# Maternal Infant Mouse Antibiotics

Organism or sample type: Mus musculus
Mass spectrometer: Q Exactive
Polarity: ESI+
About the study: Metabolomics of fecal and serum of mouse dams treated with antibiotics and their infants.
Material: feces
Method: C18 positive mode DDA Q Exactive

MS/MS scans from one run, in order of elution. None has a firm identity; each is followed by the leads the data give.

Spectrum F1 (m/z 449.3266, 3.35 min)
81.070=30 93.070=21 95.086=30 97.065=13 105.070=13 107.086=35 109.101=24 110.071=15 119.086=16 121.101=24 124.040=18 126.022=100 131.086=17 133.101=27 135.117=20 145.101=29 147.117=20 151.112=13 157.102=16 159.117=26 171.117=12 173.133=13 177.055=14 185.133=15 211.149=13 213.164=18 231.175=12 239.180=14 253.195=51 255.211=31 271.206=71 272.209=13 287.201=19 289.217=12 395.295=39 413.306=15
Composition C27H45O5+; not identified further. Class: Steroids and steroid derivatives.
Candidates, with the chance of each: CC(CCC(O)C(C)C1C(O)CC2C3C(O)CC4CC(O)CCC4(C)C3CCC21C)C(=O)O as [M+H-H2O]+ (0.17) | CC(CCC(O)C(C)C1CCC2C3C(O)CC4CC(O)CCC4(C)C3CC(O)C12C)C(=O)O as [M+H-H2O]+ (0.09) | CC1CCC(C(C)C2CCC3C4C(O)CC5CC(O)CCC5(C)C4CC(O)C23C)OC1=O as [M+H]+ (0.03) | CC(CCC(O)C(C)C(=O)O)C1C(O)CC2C3C(O)CC4CC(O)CCC4(C)C3CCC21C as [M+H-H2O]+ (0.03) | not listed (0.68)
Fragment ions: 413.306 C27H41O3+ (loss of 2 H2O) | 395.295 C27H39O2+ (loss of 3 H2O) | 289.217 C19H29O2+ (loss of C8H16O3) | 287.201 C19H27O2+ (loss of C8H18O3) | 271.206 C19H27O+ (loss of C8H18O4) | 255.211 C19H27+ (loss of C8H18O5) | 239.180 C18H23+ | 231.175 C16H23O+ | 213.164 C16H21+ | 211.149 C16H19+ | 185.133 C14H17+ | 177.055 C10H9O3+ | 173.133 C13H17+ | 171.117 C13H15+ | 159.117 C12H15+ | 157.102 C12H13+ | 151.112 C10H15O+ | 147.117 C11H15+ | 145.101 C11H13+ | 135.117 C10H15+ | 133.101 C10H13+ | 131.086 C10H11+ | 119.086 C9H11+ | 109.101 C8H13+ | 107.086 C8H11+ | 105.070 C8H9+ | 97.065 C6H9O+ | 95.086 C7H11+ | 93.070 C7H9+ | 81.070 C6H9+

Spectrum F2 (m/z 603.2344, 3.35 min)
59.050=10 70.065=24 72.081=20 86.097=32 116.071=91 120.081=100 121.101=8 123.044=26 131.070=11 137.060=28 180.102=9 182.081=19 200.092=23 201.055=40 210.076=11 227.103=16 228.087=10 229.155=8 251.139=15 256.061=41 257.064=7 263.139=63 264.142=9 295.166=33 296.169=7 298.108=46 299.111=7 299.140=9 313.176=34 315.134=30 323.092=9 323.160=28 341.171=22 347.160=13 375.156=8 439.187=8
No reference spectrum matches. Tentative formulas, best first: C33H35N2O9+ (score 0.32, explains 100%). Small ions: 137.060 C8H9O2+, 131.070 C6H11O3+, 123.044 C7H7O2+, 120.081 C8H10N+, 116.071 C5H10NO2+, 86.097 C5H12N+, 72.081 C4H10N+, 70.065 C4H8N+, 59.050 C3H7O+.

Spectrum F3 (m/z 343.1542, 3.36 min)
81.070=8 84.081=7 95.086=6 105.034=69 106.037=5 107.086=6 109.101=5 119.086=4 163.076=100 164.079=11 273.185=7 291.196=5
Tentatively Di(propylene glycol) dibenzoate, CC(COCC(C)OC(=O)c1ccccc1)OC(=O)c1ccccc1 (C20H22O5, [M+H]+). Class: Benzene and substituted derivatives.
Candidates for C20H22O5 [M+H]+, with the chance of each: Di(propylene glycol) dibenzoate, CC(COCC(C)OC(=O)c1ccccc1)OC(=O)c1ccccc1 (0.57) | 2-(2-benzoyloxypropoxy)propyl benzoate, CC(COC(=O)c1ccccc1)OCC(C)OC(=O)c1ccccc1 (0.11) | 3-(3-benzoyloxypropoxy)propyl benzoate, O=C(OCCCOCCCOC(=O)c1ccccc1)c1ccccc1 (0.10) | 2-(1-benzoyloxypropan-2-yloxy)propyl benzoate, CC(COC(=O)c1ccccc1)OC(C)COC(=O)c1ccccc1 (0.09) | not listed (0.13)
Fragment ions: 163.076 C10H11O2+ (loss of C10H12O3) | 119.086 C9H11+ | 109.101 C8H13+ | 107.086 C8H11+ | 105.034 C7H5O+ | 95.086 C7H11+ | 81.070 C6H9+

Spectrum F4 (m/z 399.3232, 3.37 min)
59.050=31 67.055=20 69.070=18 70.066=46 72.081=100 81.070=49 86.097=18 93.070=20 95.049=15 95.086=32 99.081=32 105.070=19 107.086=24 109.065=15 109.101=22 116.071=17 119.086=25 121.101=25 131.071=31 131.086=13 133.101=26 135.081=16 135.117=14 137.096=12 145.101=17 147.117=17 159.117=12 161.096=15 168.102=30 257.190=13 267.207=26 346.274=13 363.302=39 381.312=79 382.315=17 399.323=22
Likely formula C22H42N2O4 ([M+H]+, ion C22H43N2O4+).
Fragment ions: 399.323 precursor | 381.312 C22H41N2O3+ (loss of H2O) | 363.302 C22H39N2O2+ (loss of 2 H2O) | 346.274 C22H36NO2+ (loss of 2 H2O + NH3) | 267.207 C15H27N2O2+ (loss of C7H16O2) | 168.102 C9H14NO2+ | 161.096 C11H13O+ | 159.117 C12H15+ | 147.117 C11H15+ | 145.101 C11H13+ | 137.096 C9H13O+ | 135.117 C10H15+ | 135.081 C9H11O+ | 133.101 C10H13+ | 131.086 C10H11+ | 131.071 C6H11O3+ | 119.086 C9H11+ | 116.071 C5H10NO2+ | 109.101 C8H13+ | 109.065 C7H9O+ | 107.086 C8H11+ | 105.070 C8H9+ | 99.081 C6H11O+ | 95.086 C7H11+ | 95.049 C6H7O+ | 93.070 C7H9+ | 86.097 C5H12N+ | 81.070 C6H9+ | 72.081 C4H10N+ | 70.066 C4H8N+ | 69.070 C5H9+ | 67.055 C5H7+ | 59.050 C3H7O+

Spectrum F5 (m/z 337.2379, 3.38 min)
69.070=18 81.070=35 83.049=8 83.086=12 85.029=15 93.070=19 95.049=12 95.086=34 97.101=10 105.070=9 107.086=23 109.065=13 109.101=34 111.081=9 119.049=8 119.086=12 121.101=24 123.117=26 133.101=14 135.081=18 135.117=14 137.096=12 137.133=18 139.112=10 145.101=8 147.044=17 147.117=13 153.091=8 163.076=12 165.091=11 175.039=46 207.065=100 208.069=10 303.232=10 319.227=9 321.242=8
Likely formula C20H32O4 ([M+H]+, ion C20H33O4+).
Fragment ions: 319.227 C20H31O3+ (loss of H2O) | 165.091 C10H13O2+ (loss of C10H20O2) | 163.076 C10H11O2+ (loss of C10H22O2) | 153.091 C9H13O2+ (loss of C11H20O2) | 147.117 C11H15+ (loss of C9H18O4) | 147.044 C9H7O2+ (loss of C11H26O2) | 145.101 C11H13+ (loss of C9H20O4) | 139.112 C9H15O+ (loss of C11H18O3) | 137.133 C10H17+ | 137.096 C9H13O+ | 135.117 C10H15+ | 135.081 C9H11O+ | 133.101 C10H13+ | 123.117 C9H15+ | 119.086 C9H11+ | 119.049 C8H7O+ | 111.081 C7H11O+ | 109.101 C8H13+ | 109.065 C7H9O+ | 107.086 C8H11+ | 105.070 C8H9+ | 97.101 C7H13+ | 95.086 C7H11+ | 95.049 C6H7O+ | 93.070 C7H9+ | 85.029 C4H5O2+ | 83.086 C6H11+ | 83.049 C5H7O+ | 81.070 C6H9+ | 69.070 C5H9+

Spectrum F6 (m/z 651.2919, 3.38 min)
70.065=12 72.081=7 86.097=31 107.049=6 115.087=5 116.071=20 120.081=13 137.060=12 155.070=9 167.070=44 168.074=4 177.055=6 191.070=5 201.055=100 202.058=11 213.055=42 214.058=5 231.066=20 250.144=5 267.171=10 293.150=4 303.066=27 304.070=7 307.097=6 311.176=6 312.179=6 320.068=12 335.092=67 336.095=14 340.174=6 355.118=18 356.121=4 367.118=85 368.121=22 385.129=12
Tentative composition C35H43N2O10+.
Fragment ions: 385.129 C21H21O7+ | 367.118 C21H19O6+ | 355.118 C20H19O6+ | 335.092 C20H15O5+ | 320.068 C19H12O5+• | 311.176 C19H23N2O2+ | 307.097 C19H15O4+ | 303.066 C19H11O4+ | 293.150 C15H21N2O4+ | 267.171 C14H23N2O3+ | 250.144 C14H20NO3+ | 231.066 C13H11O4+ | 213.055 C13H9O3+ | 201.055 C12H9O3+ | 191.070 C11H11O3+ | 177.055 C10H9O3+ | 167.070 C9H11O3+ | 155.070 C8H11O3+ | 137.060 C8H9O2+ | 120.081 C8H10N+ | 116.071 C5H10NO2+ | 115.087 C5H11N2O+ | 107.049 C7H7O+ | 86.097 C5H12N+ | 72.081 C4H10N+ | 70.065 C4H8N+

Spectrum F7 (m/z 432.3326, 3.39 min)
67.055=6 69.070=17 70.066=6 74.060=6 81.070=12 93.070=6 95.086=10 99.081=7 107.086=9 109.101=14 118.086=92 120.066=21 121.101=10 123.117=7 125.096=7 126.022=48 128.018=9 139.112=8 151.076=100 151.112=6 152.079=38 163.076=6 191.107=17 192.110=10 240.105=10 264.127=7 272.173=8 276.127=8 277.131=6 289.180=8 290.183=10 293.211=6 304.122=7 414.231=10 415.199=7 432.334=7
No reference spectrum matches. No confident formula. Small ions: 151.112 C10H15O+, 151.076 C9H11O2+, 139.112 C9H15O+, 125.096 C8H13O+, 123.117 C9H15+, 120.066 C4H10NO3+, 118.086 C5H12NO2+, 109.101 C8H13+, 107.086 C8H11+, 99.081 C6H11O+, 95.086 C7H11+, 93.070 C7H9+, 81.070 C6H9+, 74.060 C3H8NO+, 70.066 C4H8N+, 69.070 C5H9+, 67.055 C5H7+.

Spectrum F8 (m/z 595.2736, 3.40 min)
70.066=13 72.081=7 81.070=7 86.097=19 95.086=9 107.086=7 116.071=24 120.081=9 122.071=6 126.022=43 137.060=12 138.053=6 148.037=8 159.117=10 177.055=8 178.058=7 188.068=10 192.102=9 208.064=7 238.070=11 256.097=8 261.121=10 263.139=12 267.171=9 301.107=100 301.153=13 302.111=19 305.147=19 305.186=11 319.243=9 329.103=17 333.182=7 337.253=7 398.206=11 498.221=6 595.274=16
Likely formula C29H40N4O8 ([M+Na]+, ion C29H40N4NaO8+).
Fragment ions: 595.274 precursor | 498.221 C24H33N3NaO7+ (loss of C5H7NO) | 398.206 C20H29N3NaO4+ (loss of C9H11NO4) | 337.253 C24H33O+ | 333.182 C18H25N2O4+ | 329.103 C18H17O6+ | 319.243 C24H31+ | 305.186 C17H25N2O3+ | 305.147 C14H22N2NaO4+ | 301.153 C15H22N2NaO3+ | 301.107 C17H17O5+ | 267.171 C14H23N2O3+ | 263.139 C14H19N2O3+ | 261.121 C12H18N2NaO3+ | 256.097 C15H14NO3+ | 238.070 C9H13NNaO5+ | 192.102 C11H14NO2+ | 188.068 C9H11NNaO2+ | 178.058 C6H9N3NaO2+ | 177.055 C10H9O3+ | 159.117 C12H15+ | 148.037 C6H7NNaO2+ | 138.053 C5H9NNaO2+ | 137.060 C8H9O2+ | 122.071 C6H8N3+ | 120.081 C8H10N+ | 116.071 C5H10NO2+ | 107.086 C8H11+ | 95.086 C7H11+ | 86.097 C5H12N+ | 81.070 C6H9+ | 72.081 C4H10N+ | 70.066 C4H8N+

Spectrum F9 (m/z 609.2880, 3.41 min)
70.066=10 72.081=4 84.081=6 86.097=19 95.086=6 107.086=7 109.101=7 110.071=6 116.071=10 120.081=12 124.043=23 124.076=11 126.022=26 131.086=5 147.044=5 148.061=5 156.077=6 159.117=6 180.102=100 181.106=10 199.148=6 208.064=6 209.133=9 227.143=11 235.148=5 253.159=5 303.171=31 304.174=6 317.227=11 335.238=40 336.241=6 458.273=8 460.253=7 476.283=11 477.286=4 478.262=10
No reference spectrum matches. No confident formula. Small ions: 159.117 C12H15+, 156.077 C6H10N3O2+, 131.086 C10H11+, 124.076 C7H10NO+, 120.081 C8H10N+, 116.071 C5H10NO2+, 110.071 C5H8N3+, 109.101 C8H13+, 107.086 C8H11+, 95.086 C7H11+, 86.097 C5H12N+, 84.081 C5H10N+, 70.066 C4H8N+.

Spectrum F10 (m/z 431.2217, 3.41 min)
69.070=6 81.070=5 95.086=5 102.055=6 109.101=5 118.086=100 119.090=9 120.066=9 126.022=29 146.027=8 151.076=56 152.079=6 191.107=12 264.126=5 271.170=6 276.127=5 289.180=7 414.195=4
Likely formula C20H31NO6S ([M+NH4]+, ion C20H35N2O6S+). Class: Benzopyrans.
Candidates for C20H31NO6S [M+NH4]+, with the chance of each: Cc1c(O)cc2c(c1C)OC(C)(CCCC(C)C(=O)NCCS(=O)(=O)O)CC2 (in silico) (0.15) | not listed (0.85)
Fragment ions: 414.195 C20H32NO6S+ (loss of NH3) | 289.180 C18H25O3+ (loss of C2H10N2O3S) | 276.127 C12H22NO4S+ (loss of C8H13NO2) | 271.170 C18H23O2+ (loss of C2H12N2O4S) | 264.126 C11H22NO4S+ (loss of C9H13NO2) | 191.107 C12H15O2+ | 151.076 C9H11O2+ | 146.027 C5H8NO2S+ | 126.022 C2H8NO3S+ | 120.066 C4H10NO3+ | 118.086 C5H12NO2+ | 109.101 C8H13+ | 102.055 C4H8NO2+ | 95.086 C7H11+ | 81.070 C6H9+ | 69.070 C5H9+

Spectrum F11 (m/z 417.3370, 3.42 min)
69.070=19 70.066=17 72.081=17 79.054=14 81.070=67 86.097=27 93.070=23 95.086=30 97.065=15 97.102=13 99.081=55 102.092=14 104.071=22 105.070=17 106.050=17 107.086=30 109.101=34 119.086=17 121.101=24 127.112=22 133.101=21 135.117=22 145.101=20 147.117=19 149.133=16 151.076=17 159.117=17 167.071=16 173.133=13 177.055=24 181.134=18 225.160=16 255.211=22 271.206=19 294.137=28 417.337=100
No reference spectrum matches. No confident formula. Small ions: 173.133 C13H17+, 167.071 C9H11O3+, 159.117 C12H15+, 151.076 C9H11O2+, 149.133 C11H17+, 147.117 C11H15+, 145.101 C11H13+, 135.117 C10H15+, 133.101 C10H13+, 127.112 C8H15O+, 119.086 C9H11+, 109.101 C8H13+, 107.086 C8H11+, 106.050 C3H8NO3+, 105.070 C8H9+, 104.071 C4H10NO2+, 102.092 C5H12NO+, 99.081 C6H11O+, 97.102 C7H13+, 97.065 C6H9O+, 95.086 C7H11+, 93.070 C7H9+, 86.097 C5H12N+, 81.070 C6H9+, 79.054 C6H7+, 72.081 C4H10N+, 70.066 C4H8N+, 69.070 C5H9+.

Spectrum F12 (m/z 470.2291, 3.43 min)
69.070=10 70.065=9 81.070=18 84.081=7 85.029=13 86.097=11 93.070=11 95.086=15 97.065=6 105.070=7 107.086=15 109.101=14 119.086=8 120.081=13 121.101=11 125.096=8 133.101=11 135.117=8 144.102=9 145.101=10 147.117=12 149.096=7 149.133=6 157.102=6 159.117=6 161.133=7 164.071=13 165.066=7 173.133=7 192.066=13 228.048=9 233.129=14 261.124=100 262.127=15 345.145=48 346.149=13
Tentative composition C25H32N3O6+.
Fragment ions: 345.145 C18H21N2O5+ (loss of C7H11NO) | 261.124 C14H17N2O3+ | 233.129 C13H17N2O2+ | 192.066 C10H10NO3+ | 173.133 C13H17+ | 165.066 C8H9N2O2+ | 164.071 C9H10NO2+ | 161.133 C12H17+ | 159.117 C12H15+ | 157.102 C12H13+ | 149.133 C11H17+ | 149.096 C10H13O+ | 147.117 C11H15+ | 145.101 C11H13+ | 144.102 C7H14NO2+ | 135.117 C10H15+ | 133.101 C10H13+ | 125.096 C8H13O+ | 120.081 C8H10N+ | 119.086 C9H11+ | 109.101 C8H13+ | 107.086 C8H11+ | 105.070 C8H9+ | 97.065 C6H9O+ | 95.086 C7H11+ | 93.070 C7H9+ | 86.097 C5H12N+ | 85.029 C4H5O2+ | 84.081 C5H10N+ | 81.070 C6H9+ | 70.065 C4H8N+ | 69.070 C5H9+

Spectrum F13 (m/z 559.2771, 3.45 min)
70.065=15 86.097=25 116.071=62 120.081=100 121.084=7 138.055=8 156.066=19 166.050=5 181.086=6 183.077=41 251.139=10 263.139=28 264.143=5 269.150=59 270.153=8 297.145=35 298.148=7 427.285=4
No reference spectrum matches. Tentative formulas, best first: C28H39N4O8+ (score 0.26, explains 98%). Small ions: 156.066 C7H10NO3+, 138.055 C7H8NO2+, 120.081 C8H10N+, 116.071 C5H10NO2+, 86.097 C5H12N+, 70.065 C4H8N+.

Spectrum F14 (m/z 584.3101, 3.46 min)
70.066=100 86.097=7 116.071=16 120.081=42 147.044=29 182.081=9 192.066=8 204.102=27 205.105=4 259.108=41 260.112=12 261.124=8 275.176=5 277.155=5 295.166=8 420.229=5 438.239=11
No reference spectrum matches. No confident formula. Small ions: 120.081 C8H10N+, 116.071 C5H10NO2+, 86.097 C5H12N+, 70.066 C4H8N+.

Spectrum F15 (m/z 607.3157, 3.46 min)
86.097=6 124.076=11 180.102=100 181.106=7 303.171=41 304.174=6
Tentative composition C33H43N4O7+. Class: Tetrapyrroles and derivatives.
Fragment ions: 303.171 C17H23N2O3+ | 180.102 C10H14NO2+ | 124.076 C7H10NO+ | 86.097 C5H12N+

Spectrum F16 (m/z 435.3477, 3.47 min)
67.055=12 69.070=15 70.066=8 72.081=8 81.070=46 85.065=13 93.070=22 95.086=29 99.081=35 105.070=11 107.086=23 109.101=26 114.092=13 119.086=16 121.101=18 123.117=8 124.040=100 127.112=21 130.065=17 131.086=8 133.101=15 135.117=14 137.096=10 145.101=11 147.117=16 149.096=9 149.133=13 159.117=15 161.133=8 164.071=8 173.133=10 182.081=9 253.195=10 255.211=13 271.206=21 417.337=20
Likely formula C27H46O4 ([M+H]+, ion C27H47O4+).
Fragment ions: 417.337 C27H45O3+ (loss of H2O) | 173.133 C13H17+ | 161.133 C12H17+ | 159.117 C12H15+ | 149.133 C11H17+ | 149.096 C10H13O+ | 147.117 C11H15+ | 145.101 C11H13+ | 137.096 C9H13O+ | 135.117 C10H15+ | 133.101 C10H13+ | 131.086 C10H11+ | 127.112 C8H15O+ | 123.117 C9H15+ | 119.086 C9H11+ | 109.101 C8H13+ | 107.086 C8H11+ | 105.070 C8H9+ | 99.081 C6H11O+ | 95.086 C7H11+ | 93.070 C7H9+ | 85.065 C5H9O+ | 81.070 C6H9+ | 69.070 C5H9+ | 67.055 C5H7+
